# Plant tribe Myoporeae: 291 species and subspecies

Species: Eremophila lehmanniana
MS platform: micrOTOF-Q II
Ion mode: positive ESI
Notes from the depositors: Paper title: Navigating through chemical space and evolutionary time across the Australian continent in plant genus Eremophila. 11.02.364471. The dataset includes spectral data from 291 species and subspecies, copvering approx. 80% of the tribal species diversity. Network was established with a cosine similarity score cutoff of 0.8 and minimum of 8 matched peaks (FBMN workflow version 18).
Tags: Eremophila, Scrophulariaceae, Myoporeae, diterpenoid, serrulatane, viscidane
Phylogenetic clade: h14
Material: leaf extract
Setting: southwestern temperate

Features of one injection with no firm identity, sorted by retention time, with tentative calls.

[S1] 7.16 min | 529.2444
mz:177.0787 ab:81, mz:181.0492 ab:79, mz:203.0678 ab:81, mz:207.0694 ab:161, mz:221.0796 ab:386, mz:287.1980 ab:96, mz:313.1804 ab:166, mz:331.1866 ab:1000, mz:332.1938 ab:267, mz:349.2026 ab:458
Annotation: Tentative composition C29H37O9+.
Fragment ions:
181.0492 C9H9O4+
203.0678 C12H11O3+
221.0796 C12H13O4+
287.1980 C19H27O2+
313.1804 C20H25O3+
331.1866 C20H27O4+ loss of C9H10O5
349.2026 C20H29O5+ loss of C9H8O4

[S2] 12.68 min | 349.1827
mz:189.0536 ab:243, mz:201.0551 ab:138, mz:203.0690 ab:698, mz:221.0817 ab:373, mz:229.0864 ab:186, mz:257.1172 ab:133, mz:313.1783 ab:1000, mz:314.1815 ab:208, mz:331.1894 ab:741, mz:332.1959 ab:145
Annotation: Tentative composition C12H25N6O6+. This spectrum alone may not be enough to confirm it.
Possible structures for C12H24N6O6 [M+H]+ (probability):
18% COCN(CO)c1nc(N(CO)COC)nc(N(CO)COC)n1
14% COCN(CO)c1nc(N(CO)CO)nc(N(COC)COC)n1
68% none of these

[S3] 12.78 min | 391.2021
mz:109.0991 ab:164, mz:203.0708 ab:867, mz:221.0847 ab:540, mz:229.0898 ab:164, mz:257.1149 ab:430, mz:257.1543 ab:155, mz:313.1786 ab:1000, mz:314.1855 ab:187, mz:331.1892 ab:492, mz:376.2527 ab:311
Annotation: Likely metal adduct ion.

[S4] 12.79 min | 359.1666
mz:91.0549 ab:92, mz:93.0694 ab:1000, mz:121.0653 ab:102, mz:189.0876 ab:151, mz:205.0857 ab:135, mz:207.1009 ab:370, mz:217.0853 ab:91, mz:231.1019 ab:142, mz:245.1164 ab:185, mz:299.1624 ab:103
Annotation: Probably not a sample metabolite as such: calcium adduct ion, CaC17H32O3Cl+.

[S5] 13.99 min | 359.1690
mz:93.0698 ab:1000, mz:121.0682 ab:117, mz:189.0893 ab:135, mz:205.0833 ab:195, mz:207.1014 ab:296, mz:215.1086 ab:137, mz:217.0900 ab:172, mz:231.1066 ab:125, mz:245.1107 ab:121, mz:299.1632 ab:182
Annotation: Probably not a sample metabolite as such: calcium adduct ion, CaC17H32O3Cl+.

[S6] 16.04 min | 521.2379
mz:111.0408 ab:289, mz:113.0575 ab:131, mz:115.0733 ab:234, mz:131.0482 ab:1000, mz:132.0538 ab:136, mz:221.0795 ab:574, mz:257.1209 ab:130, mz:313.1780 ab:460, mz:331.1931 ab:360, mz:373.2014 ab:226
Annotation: Tentative composition C27H37O10+.
Fragment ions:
115.0733 C6H11O2+
131.0482 C9H7O+
221.0795 C12H13O4+
257.1209 C9H21O8+
313.1780 C20H25O3+
331.1931 C20H27O4+ loss of C7H10O6
373.2014 C22H29O5+ loss of C5H8O5

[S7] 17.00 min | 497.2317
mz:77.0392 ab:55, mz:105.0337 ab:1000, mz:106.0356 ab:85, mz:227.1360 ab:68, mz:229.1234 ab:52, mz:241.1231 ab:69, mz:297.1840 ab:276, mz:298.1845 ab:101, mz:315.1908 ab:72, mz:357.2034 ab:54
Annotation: [M+H]+ of C29H33FO6; best candidate, uncertain: Betamethasone benzoate, CC1CC2C3CCC4=CC(=O)C=CC4(C)C3(F)C(O)CC2(C)C1(OC(=O)c1ccccc1)C(=O)CO. Class: Steroids and steroid derivatives.
Possible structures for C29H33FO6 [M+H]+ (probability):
56% Betamethasone benzoate, CC1CC2C3CCC4=CC(=O)C=CC4(C)C3(F)C(O)CC2(C)C1(OC(=O)c1ccccc1)C(=O)CO
44% none of these

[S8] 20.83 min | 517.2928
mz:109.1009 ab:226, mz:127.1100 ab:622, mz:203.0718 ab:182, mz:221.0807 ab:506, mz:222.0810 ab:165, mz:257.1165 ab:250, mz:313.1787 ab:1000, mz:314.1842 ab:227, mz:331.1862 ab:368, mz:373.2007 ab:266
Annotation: Tentative composition C28H41N2O7+.
Possible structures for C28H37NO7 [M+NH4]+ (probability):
46% ingenol disoxate, CCc1noc(CC)c1C(=O)OC1C(C)=CC23C(=O)C(C=C(CO)C(O)C12O)C1C(CC3C)C1(C)C
54% none of these
Fragment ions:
109.1009 C8H13+
127.1100 C8H15O+
203.0718 C12H11O3+
221.0807 C12H13O4+
257.1165 C16H17O3+

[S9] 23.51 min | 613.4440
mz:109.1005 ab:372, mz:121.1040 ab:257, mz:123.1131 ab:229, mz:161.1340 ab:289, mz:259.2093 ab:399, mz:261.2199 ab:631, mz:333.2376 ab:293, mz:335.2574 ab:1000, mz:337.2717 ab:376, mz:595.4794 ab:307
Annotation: Tentative composition C38H61O6+.
Fragment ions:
109.1005 C8H13+
161.1340 C12H17+
261.2199 C18H29O+
335.2574 C21H35O3+
337.2717 C21H37O3+
